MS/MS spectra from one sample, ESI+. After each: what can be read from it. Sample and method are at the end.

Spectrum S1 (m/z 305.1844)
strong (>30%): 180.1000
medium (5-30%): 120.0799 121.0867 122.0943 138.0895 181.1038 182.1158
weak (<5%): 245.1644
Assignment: Fragments with one fitting formula: 120.0799 C8H10N+. Ranked ion formulas (unconfirmed): C17H25N2O3+ 0.39. Retention time: 3.8 min.

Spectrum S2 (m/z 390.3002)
strong (>30%): 145.1001 [C11H13+] 147.1150 [C11H15+] 159.1154 [C12H15+] 227.1425 245.1528 [C16H21O2+] 309.2572 337.2515 [C24H33O+] 355.2620 [C24H35O2+] 356.2657
medium (5-30%): 95.0837 [C7H11+] 105.0689 [C8H9+] 107.0845 [C8H11+] 109.0995 [C8H13+] 119.0845 [C9H11+] 121.0994 [C9H13+] 133.0994 [C10H13+] 135.0782 [C9H11O+] 135.1145 [C10H15+] 149.1297 [C11H17+] 157.0990 [C12H13+] 161.1302 [C12H17+] 163.1468 [C12H19+] 173.1309 [C13H17+] 185.1329 199.1470 [C15H19+] 201.1628 [C15H21+] 213.1627 [C16H21+] 215.1785 [C16H23+] 227.1778 [C17H23+] 274.2158 [C18H28NO+] 292.2275 310.2616 319.2397 [C24H31+] 338.2552 373.1989 390.2969 [C24H40NO3+ precursor]
Assignment: Likely formula C24H39NO3 ([M+H]+, ion C24H40NO3+). Class: Steroids and steroid derivatives. Retention time: 3.9 min.
Structure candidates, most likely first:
  0.08 CC(CCC(=O)O)C1CCC2C3CCC4CC(N)CCC4(C)C3CC(=O)C12C as [M+H]+ (in silico)
  0.05 CC(CCC(=O)O)C1CCC2C3CCC4CCCC(N)C4(C)C3CC(=O)C12C as [M+H]+
  0.03 CC(C=CC(=O)O)C1CCC2C3CCC4CCCCC4(C)C3CC(=O)C12C as [M+NH4]+
  0.84 not listed

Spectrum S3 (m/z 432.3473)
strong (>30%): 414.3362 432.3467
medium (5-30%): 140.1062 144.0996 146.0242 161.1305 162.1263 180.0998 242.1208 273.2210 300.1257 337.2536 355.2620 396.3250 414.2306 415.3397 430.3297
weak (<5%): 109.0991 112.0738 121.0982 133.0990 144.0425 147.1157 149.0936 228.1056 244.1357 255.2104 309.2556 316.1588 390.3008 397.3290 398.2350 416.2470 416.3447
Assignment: Mass differences fit 2 H2O to 396.3250. Fragments with one fitting formula: 162.1263 C11H16N+, 161.1305 C12H17+, 140.1062 C8H14NO+. Retention time: 3.9 min.

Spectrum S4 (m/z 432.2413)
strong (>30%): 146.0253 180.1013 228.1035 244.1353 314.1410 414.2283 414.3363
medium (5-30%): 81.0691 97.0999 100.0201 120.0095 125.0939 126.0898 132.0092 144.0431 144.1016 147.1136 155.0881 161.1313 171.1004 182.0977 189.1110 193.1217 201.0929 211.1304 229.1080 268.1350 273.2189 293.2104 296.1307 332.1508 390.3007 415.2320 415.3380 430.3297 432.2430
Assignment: Mass differences fit H2O to 414.2283. Fragments with one fitting formula: 161.1313 C12H17+, 144.1016 C7H14NO2+, 97.0999 C7H13+, 81.0691 C6H9+. Retention time: 4.0 min.

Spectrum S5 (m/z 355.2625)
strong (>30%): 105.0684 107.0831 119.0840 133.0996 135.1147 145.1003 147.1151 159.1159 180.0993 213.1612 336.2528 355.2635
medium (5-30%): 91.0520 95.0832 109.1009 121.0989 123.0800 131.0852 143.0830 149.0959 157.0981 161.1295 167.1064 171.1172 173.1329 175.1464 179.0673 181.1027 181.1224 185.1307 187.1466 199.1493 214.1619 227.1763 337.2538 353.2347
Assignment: Fragments with one fitting formula: 159.1159 C12H15+, 147.1151 C11H15+, 145.1003 C11H13+, 133.0996 C10H13+, 131.0852 C10H11+, 123.0800 C8H11O+, 119.0840 C9H11+, 109.1009 C8H13+, 105.0684 C8H9+. Retention time: 4.0 min.

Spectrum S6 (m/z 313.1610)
strong (>30%): 313.1610 [C14H26NaO6+ precursor]
medium (5-30%): 93.0670 97.0644 [C6H9O+] 105.0668 109.1010 [C8H13+] 119.0816 149.0576 [C9H9O2+] 185.1117 [C8H18NaO3+] 296.2330
weak (<5%): 81.0702 [C6H9+] 91.0537 [C7H7+] 95.0836 [C7H11+] 97.0982 105.0321 [C7H5O+] 107.0473 [C7H7O+] 107.0805 110.0678 114.1250 121.0999 [C9H13+] 123.0803 [C8H11O+] 131.0837 [C10H11+] 137.0554 [C6H10NaO2+] 142.1588 145.0998 [C11H13+] 147.1146 [C11H15+] 157.1044 158.0936 159.1159 [C12H15+] 161.0920 [C9H14NaO+] 171.1131 182.1532 189.1647 217.0826 257.1242 311.1406
Assignment: Ion formula probably C14H26NaO6+. Retention time: 4.1 min.

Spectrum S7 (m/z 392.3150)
strong (>30%): 357.2781 374.3046
medium (5-30%): 81.0688 [C6H9+] 95.0843 [C7H11+] 105.0688 [C8H9+] 107.0843 [C8H11+] 109.0996 [C8H13+] 119.0837 [C9H11+] 121.0992 [C9H13+] 133.0992 [C10H13+] 135.1155 [C10H15+] 147.1155 [C11H15+] 149.1307 [C11H17+] 159.1156 [C12H15+] 161.1308 [C12H17+] 163.1467 [C12H19+] 175.1465 [C13H19+] 187.1462 [C14H19+] 193.1205 [C12H17O2+] 195.1355 [C12H19O2+] 201.1627 [C15H21+] 207.1377 211.1465 [C16H19+] 215.1788 [C16H23+] 221.1525 [C14H21O2+] 229.1573 229.1940 [C17H25+] 235.1670 [C15H23O2+] 247.1689 261.1843 275.1993 [C18H27O2+] 321.2578 339.2683 358.2812 375.3084 392.3152 [C24H42NO3+ precursor]
Assignment: Composition C24H42NO3+; not identified further. Retention time: 4.2 min.

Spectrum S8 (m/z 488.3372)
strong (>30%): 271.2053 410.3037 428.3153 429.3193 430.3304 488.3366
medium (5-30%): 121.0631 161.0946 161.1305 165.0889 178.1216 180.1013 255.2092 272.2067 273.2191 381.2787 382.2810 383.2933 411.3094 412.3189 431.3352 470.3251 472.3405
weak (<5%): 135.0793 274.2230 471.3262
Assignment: Likely formula C29H45NO5 ([M+H]+, ion C29H46NO5+). Retention time: 4.2 min.

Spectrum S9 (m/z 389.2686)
strong (>30%): 95.0833 [C7H11+] 133.0989 [C10H13+] 135.1152 [C10H15+] 145.0998 [C11H13+] 147.1153 [C11H15+] 157.0995 [C12H13+] 161.1307 [C12H17+] 335.2375 353.2472 355.2645 357.2796 371.2581 374.3049
medium (5-30%): 93.0681 [C7H9+] 105.0670 107.0843 [C8H11+] 109.1006 [C8H13+] 119.0843 [C9H11+] 121.1002 [C9H13+] 143.0854 149.1322 [C11H17+] 159.1154 [C12H15+] 163.1445 175.1120 197.1301 [C15H17+] 199.1469 [C15H19+] 201.1627 [C15H21+] 211.1478 215.1798 227.1434 235.1479 245.1505 [C16H21O2+] 247.1694 261.1819 [C17H25O2+] 273.1836 [C18H25O2+] 317.2249 [C24H29+]
Assignment: Composition C24H37O4+; not identified further. Retention time: 4.2 min.
Structure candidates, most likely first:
  0.15 3-alpha-7-beta-12-keto, CC(CCC(=O)O)C1CCC2C3C(O)CC4CC(O)CCC4(C)C3CC(=O)C12C as [M+H-H2O]+
  0.08 3,12-Diketocholanic acid, CC(CCC(=O)O)C1CCC2C3CCC4CC(=O)CCC4(C)C3CC(=O)C12C as [M+H]+
  0.77 not listed

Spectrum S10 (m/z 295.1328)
strong (>30%): 107.0478 [C7H7O+] 121.0635 [C8H9O+]
medium (5-30%): 93.0690 [C7H9+] 103.0535 [C8H7+] 108.0771 122.0658 133.0654 145.0629 [C10H9O+] 147.0791 [C10H11O+] 149.0577 [C9H9O2+] 151.1088 168.1017 173.0581 [C11H9O2+]
weak (<5%): 91.0536 [C7H7+] 108.0500 148.0822 295.1337
Assignment: Likely formula C19H18O3 ([M+H]+, ion C19H19O3+). Retention time: 4.3 min.

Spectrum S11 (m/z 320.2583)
strong (>30%): 220.2043 [C15H26N+] 320.2577 [C20H34NO2+ precursor]
medium (5-30%): 119.0831 [C9H11+] 150.0927 159.1170 196.1330 221.2080 318.2448
weak (<5%): 101.0576 [C5H9O2+] 107.0835 [C8H11+] 136.1100 [C9H14N+] 137.0961 138.0916 318.1945
Assignment: Composition C20H34NO2+; not identified further. A better scan would help confirm this. Retention time: 4.3 min.

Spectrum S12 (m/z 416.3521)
strong (>30%): 416.3515 [C27H46NO2+ precursor]
medium (5-30%): 161.1310 [C12H17+] 255.2102 273.2201 [C19H29O+] 398.3411 399.3444
weak (<5%): 81.0681 [C6H9+] 95.0843 [C7H11+] 105.0671 114.0890 [C6H12NO+] 119.0824 123.1163 [C9H15+] 124.1103 [C8H14N+] 126.1254 [C8H16N+] 130.0636 [C9H8N+] 131.0839 [C10H11+] 133.1012 135.1152 [C10H15+] 145.1002 [C11H13+] 147.1141 [C11H15+] 151.1094 [C10H15O+] 159.1154 [C12H15+] 162.1326 166.0874 170.0981 173.1337 180.1009 [C10H14NO2+] 199.1454 [C15H19+] 216.1052 230.1185 256.2143 272.1865 274.2249 288.1245 295.1433 414.3278
Assignment: [M+H]+ of C27H45NO2, probably Tomatidine, CC1CCC2(NC1)OC1CC3C4CCC5CC(O)CCC5(C)C4CCC3(C)C1C2C. Retention time: 4.3 min.
Structure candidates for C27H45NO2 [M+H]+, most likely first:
  0.87 Tomatidine, CC1CCC2(NC1)OC1CC3C4CCC5CC(O)CCC5(C)C4CCC3(C)C1C2C
  0.13 not listed

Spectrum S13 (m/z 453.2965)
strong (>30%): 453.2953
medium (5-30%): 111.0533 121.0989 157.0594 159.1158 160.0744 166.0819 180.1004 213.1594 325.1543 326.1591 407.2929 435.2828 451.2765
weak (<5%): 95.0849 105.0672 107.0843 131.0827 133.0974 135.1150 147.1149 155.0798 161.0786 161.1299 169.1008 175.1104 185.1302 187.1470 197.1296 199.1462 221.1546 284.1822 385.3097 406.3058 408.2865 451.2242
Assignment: Mass differences fit H2O to 435.2828. Fragments with one fitting formula: 159.1158 C12H15+, 147.1149 C11H15+, 135.1150 C10H15+, 107.0843 C8H11+, 95.0849 C7H11+. Retention time: 4.4 min.

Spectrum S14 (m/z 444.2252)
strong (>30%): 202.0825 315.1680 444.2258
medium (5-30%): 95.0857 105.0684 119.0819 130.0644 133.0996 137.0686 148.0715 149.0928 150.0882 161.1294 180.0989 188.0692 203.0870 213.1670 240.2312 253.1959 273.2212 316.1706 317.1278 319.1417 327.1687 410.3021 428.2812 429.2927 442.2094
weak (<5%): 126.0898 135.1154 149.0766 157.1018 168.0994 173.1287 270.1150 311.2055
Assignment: Fragments with one fitting formula: 135.1154 C10H15+, 133.0996 C10H13+, 130.0644 C9H8N+, 105.0684 C8H9+, 95.0857 C7H11+. Retention time: 4.4 min.

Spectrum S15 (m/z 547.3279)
strong (>30%): 422.2437 [C30H32NO+]
medium (5-30%): 255.1483 [C16H19N2O+] 423.2463 545.3442 547.3287
weak (<5%): 256.1497 362.2225 424.2511
Assignment: Likely formula C32H42N4O4 ([M+H]+, ion C32H43N4O4+). Class: Tetrapyrroles and derivatives. Retention time: 4.4 min.

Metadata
Sample origin: Homo sapiens
MS platform: maXis
Preparation in this study: Fecal reference materials analysed by LC-QTOF (maXis) in positive polarity; blanks and pooled QC mix injected between sample batches.
Sample: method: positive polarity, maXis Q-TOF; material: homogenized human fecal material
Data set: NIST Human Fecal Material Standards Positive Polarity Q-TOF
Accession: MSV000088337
